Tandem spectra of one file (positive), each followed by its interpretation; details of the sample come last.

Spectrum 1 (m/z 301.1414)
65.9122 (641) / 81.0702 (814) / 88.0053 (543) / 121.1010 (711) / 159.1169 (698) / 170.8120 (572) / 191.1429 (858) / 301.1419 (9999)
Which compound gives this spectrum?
Best ion formula, uncertain: C16H22NaO4+. Observed at 9.4 min.
Peak assignments: 301.1419 precursor; 191.1429 C13H19O+; 159.1169 C12H15+; 121.1010 C9H13+; 81.0702 C6H9+
Ranked candidates for C16H22O4 [M+Na]+: O=C(O)C1C2CCCCC2=C2CCCCC2C1C(=O)O 0.22; COC1=C(C)C(=O)C(O)=C(C(C)CCC=C(C)C)C1=O 0.04; not listed 0.74

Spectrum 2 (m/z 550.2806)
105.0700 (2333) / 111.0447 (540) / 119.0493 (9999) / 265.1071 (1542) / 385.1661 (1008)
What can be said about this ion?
Tentative formulas, best first: C32H40NO7+ (83% of fragment height). Top candidate: [M+H]+ of C32H39NO7. Assuming C32H40NO7+: main product ions: 385.1661 C22H25O6+, 265.1071 C14H17O5+, 119.0493 C8H7O+, 111.0447 C6H7O2+, 105.0700 C8H9+. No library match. Observed at 9.5 min.

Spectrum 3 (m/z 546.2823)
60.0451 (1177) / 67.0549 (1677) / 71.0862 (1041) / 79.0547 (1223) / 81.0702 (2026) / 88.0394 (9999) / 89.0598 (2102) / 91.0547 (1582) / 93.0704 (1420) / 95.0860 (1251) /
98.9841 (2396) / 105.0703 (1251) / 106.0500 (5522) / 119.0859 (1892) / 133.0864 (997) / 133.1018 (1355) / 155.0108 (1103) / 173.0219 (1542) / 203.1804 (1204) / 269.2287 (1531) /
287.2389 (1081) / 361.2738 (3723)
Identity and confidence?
A weak lead: LPS 20:4, C26H44NO9P, [M+H]+. Observed at 9.5 min.
Peak assignments: 361.2738 C23H37O3+; 203.1804 C15H23+; 173.0219 C3H10O6P+; 155.0108 C3H8O5P+; 133.1018 C10H13+; 133.0864 C6H13O3+; 119.0859 C9H11+; 106.0500 C3H8NO3+; 105.0703 C8H9+; 98.9841 H4O4P+; 95.0860 C7H11+; 93.0704 C7H9+; 91.0547 C7H7+; 89.0598 C4H9O2+; 88.0394 C3H6NO2+; 81.0702 C6H9+; 79.0547 C6H7+; 71.0862 C5H11+; 67.0549 C5H7+; 60.0451 C2H6NO+

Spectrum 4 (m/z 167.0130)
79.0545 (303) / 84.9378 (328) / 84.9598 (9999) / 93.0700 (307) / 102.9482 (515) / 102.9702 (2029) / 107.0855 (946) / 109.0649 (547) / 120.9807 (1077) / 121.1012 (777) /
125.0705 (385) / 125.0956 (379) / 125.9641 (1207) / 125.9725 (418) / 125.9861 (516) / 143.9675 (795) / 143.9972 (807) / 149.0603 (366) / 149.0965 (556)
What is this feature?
Likely inorganic or metal-containing ion. Observed at 9.5 min.

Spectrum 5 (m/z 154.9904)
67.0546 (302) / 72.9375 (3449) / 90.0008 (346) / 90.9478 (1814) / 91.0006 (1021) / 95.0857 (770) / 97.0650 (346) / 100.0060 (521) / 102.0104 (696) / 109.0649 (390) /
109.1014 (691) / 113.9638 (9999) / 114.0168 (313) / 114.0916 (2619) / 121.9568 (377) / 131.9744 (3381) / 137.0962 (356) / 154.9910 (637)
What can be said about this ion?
Probably not a sample metabolite as such: iron adduct ion, FeC4H7N2O+. Observed at 9.7 min.

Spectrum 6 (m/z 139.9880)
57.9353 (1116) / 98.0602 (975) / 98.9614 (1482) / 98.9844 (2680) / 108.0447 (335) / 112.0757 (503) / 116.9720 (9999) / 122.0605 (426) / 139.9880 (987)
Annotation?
Likely inorganic or metal-containing ion. Observed at 9.7 min.

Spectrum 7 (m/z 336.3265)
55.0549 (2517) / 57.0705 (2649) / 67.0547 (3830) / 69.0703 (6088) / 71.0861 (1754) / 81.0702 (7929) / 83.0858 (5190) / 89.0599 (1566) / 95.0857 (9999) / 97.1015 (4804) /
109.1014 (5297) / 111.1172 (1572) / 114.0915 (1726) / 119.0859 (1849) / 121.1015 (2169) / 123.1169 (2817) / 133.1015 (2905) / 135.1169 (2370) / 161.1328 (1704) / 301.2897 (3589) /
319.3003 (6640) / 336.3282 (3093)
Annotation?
A weak lead: FA 22:2 amide, C22H41NO, [M+H]+. Observed at 9.7 min.
Peak assignments: 336.3282 precursor; 319.3003 C22H39O+; 301.2897 C22H37+; 161.1328 C12H17+; 135.1169 C10H15+; 133.1015 C10H13+; 123.1169 C9H15+; 121.1015 C9H13+; 119.0859 C9H11+; 114.0915 C6H12NO+; 111.1172 C8H15+; 109.1014 C8H13+; 97.1015 C7H13+; 95.0857 C7H11+; 83.0858 C6H11+; 81.0702 C6H9+; 71.0861 C5H11+; 69.0703 C5H9+; 67.0547 C5H7+; 57.0705 C4H9+; 55.0549 C4H7+

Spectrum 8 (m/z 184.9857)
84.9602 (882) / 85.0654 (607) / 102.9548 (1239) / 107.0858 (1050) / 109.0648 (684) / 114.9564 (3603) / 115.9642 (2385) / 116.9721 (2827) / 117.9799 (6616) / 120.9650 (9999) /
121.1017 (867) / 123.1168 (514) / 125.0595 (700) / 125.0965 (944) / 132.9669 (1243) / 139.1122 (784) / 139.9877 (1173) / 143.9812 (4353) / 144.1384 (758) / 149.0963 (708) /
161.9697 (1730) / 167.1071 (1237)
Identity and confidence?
Formula: undetermined. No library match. Observed at 9.7 min.

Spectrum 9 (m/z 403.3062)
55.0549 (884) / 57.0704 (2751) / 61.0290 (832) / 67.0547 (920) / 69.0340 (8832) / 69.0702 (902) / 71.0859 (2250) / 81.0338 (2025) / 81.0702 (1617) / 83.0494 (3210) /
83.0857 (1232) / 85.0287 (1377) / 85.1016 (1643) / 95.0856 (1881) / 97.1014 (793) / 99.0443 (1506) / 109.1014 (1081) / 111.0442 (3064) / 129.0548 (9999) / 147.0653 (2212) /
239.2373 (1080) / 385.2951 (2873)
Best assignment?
Tentatively Span 40, CCCCCCCCCCCCCCCC(=O)OCC(O)C1OCC(O)C1O or a related isomer (C22H42O6, [M+H]+). Likely class: Fatty Acyls. Observed at 9.7 min.
Peak assignments: 385.2951 C22H41O5+; 239.2373 C16H31O+; 147.0653 C6H11O4+; 129.0548 C6H9O3+; 111.0442 C6H7O2+; 109.1014 C8H13+; 99.0443 C5H7O2+; 97.1014 C7H13+; 95.0856 C7H11+; 85.1016 C6H13+; 85.0287 C4H5O2+; 83.0857 C6H11+; 83.0494 C5H7O+; 81.0702 C6H9+; 81.0338 C5H5O+; 71.0859 C5H11+; 69.0702 C5H9+; 69.0340 C4H5O+; 67.0547 C5H7+; 61.0290 C2H5O2+; 57.0704 C4H9+; 55.0549 C4H7+
Ranked candidates: Span 40, CCCCCCCCCCCCCCCC(=O)OCC(O)C1OCC(O)C1O as [M+H]+ 0.66; CCCCCCCCCCCCCCCC(=O)OC(C(O)CO)C(O)C(O)CO as [M+H-H2O]+ 0.07; CCCCCCCCCCCCCCCC(=O)OC(CO)C(O)C(O)C(O)CO as [M+H-H2O]+ 0.06; 2,3,4,5,6-pentahydroxyhexyl hexadecanoate, CCCCCCCCCCCCCCCC(=O)OCC(O)C(O)C(O)C(O)CO as [M+H-H2O]+ 0.05; CCCCCCCCCCCCCCCC(=O)OC(CO)C1OCC(O)C1O as [M+H]+ 0.04; not listed 0.12

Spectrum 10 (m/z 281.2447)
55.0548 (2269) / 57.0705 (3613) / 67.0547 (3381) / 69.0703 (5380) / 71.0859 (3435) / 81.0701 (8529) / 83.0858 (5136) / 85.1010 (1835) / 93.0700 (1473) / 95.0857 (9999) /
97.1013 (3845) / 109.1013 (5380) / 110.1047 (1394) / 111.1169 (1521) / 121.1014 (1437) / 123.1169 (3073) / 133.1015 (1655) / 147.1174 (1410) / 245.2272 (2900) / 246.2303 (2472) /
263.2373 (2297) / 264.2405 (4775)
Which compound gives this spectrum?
Formula: undetermined. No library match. Observed at 9.8 min.

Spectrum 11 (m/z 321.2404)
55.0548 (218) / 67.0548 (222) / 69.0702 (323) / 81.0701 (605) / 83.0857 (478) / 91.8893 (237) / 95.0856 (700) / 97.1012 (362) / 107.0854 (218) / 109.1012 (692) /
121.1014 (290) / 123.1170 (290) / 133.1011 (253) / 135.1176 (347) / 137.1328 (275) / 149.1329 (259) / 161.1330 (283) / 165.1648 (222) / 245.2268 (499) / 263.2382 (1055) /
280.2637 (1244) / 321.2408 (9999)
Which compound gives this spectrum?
C18H34NaO3+; most likely C18H34O3 as [M+Na]+. No structure assigned. Likely class: Fatty Acyls. This ion alone may not settle the call. Observed at 9.8 min.
Peak assignments: 321.2408 precursor; 263.2382 C18H31O+; 245.2268 C18H29+; 165.1648 C12H21+; 161.1330 C12H17+; 149.1329 C11H17+; 137.1328 C10H17+; 135.1176 C10H15+; 133.1011 C10H13+; 123.1170 C9H15+; 121.1014 C9H13+; 109.1012 C8H13+; 107.0854 C8H11+; 97.1012 C7H13+; 95.0856 C7H11+; 83.0857 C6H11+; 81.0701 C6H9+; 69.0702 C5H9+; 67.0548 C5H7+; 55.0548 C4H7+

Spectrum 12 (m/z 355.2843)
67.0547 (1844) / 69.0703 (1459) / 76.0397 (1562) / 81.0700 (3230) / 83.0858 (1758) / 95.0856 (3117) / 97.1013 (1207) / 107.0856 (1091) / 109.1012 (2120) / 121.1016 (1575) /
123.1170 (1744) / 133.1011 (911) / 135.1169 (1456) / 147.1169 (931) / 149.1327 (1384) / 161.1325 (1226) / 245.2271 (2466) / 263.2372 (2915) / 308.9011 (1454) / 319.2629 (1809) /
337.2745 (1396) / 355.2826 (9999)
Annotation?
Mass differences fit H2O to 337.2745, 2 H2O to 319.2629. Formula: undetermined. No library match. Observed at 9.8 min.

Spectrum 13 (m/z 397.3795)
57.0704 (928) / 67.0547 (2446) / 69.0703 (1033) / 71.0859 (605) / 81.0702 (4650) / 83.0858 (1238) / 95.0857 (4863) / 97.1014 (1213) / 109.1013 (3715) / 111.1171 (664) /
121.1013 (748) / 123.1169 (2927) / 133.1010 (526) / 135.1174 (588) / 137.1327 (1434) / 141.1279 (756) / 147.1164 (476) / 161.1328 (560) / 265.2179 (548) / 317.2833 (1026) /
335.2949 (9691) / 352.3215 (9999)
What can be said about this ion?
Best ion formula, uncertain: C24H49N2O2+. This ion alone may not settle the call. Observed at 9.9 min.
Peak assignments: 352.3215 C22H42NO2+; 161.1328 C12H17+; 147.1164 C11H15+; 141.1279 C9H17O+; 137.1327 C10H17+; 135.1174 C10H15+; 133.1010 C10H13+; 123.1169 C9H15+; 121.1013 C9H13+; 111.1171 C8H15+; 109.1013 C8H13+; 97.1014 C7H13+; 95.0857 C7H11+; 83.0858 C6H11+; 81.0702 C6H9+; 71.0859 C5H11+; 69.0703 C5H9+; 67.0547 C5H7+; 57.0704 C4H9+

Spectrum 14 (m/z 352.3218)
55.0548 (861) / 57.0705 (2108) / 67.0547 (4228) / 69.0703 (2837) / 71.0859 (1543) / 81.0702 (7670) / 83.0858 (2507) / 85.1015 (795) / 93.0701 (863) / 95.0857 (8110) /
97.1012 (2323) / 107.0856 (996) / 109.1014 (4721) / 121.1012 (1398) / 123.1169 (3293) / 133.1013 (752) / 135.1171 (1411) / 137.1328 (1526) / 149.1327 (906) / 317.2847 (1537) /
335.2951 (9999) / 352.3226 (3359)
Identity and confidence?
A weak lead: FA 22:3, C22H38O2, [M+NH4]+. Observed at 10.0 min.
Peak assignments: 352.3226 precursor; 335.2951 C22H39O2+; 317.2847 C22H37O+; 149.1327 C11H17+; 137.1328 C10H17+; 135.1171 C10H15+; 133.1013 C10H13+; 123.1169 C9H15+; 121.1012 C9H13+; 109.1014 C8H13+; 107.0856 C8H11+; 97.1012 C7H13+; 95.0857 C7H11+; 93.0701 C7H9+; 85.1015 C6H13+; 83.0858 C6H11+; 81.0702 C6H9+; 71.0859 C5H11+; 69.0703 C5H9+; 67.0547 C5H7+; 57.0705 C4H9+; 55.0548 C4H7+

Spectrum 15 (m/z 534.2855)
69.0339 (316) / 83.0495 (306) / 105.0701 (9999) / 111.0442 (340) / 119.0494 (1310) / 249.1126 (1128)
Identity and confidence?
Tentative formulas, best first: C32H40NO6+ (100% of fragment height). Assuming C32H40NO6+: fragments: 249.1126 C14H17O4+, 119.0494 C8H7O+, 105.0701 C8H9+. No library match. Observed at 10.0 min.

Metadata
Sample origin: Mus musculus
Acquired on: Q Exactive
Preparation in this study: Microflow LC on a Q Exactive.
Study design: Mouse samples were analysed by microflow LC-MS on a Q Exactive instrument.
Method: microflow LC, Q Exactive
Dataset: 07192021 samples QE data
